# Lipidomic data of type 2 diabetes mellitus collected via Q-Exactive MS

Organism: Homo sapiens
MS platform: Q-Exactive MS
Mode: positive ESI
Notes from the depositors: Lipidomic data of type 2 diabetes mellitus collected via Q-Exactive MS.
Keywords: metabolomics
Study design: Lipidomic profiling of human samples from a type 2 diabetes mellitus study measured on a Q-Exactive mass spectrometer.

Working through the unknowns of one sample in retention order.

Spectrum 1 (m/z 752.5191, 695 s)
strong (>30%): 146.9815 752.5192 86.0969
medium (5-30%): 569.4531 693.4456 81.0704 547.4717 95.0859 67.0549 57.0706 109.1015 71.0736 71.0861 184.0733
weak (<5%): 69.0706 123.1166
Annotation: A weak lead: PC 32:2, C40H76NO8P, [M+Na]+. (p = 0.66).
Peaks:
  m/z 752.5192 C40H76NNaO8P+ (precursor)
  m/z 146.9815 C2H5NaO4P+
  m/z 123.1166 C9H15+
  m/z 109.1015 C8H13+
  m/z 95.0859 C7H11+
  m/z 86.0969 C5H12N+
  m/z 81.0704 C6H9+
  m/z 71.0861 C5H11+
  m/z 69.0706 C5H9+
  m/z 67.0549 C5H7+
  m/z 57.0706 C4H9+

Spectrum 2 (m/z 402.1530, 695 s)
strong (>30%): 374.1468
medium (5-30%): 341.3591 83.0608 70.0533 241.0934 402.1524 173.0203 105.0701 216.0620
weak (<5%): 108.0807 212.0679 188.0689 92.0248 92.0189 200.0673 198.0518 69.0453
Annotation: By mass alone: 105.0701 C8H9+, 83.0608 C4H7N2+.

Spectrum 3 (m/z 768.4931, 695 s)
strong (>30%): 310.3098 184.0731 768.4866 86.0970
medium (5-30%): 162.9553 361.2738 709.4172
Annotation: Tentative composition C40H76KNO8P+. This ion alone may not settle the call. (p = 0.60).
Peaks:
  m/z 361.2738 C23H37O3+
  m/z 162.9553 C2H5KO4P+
  m/z 86.0970 C5H12N+
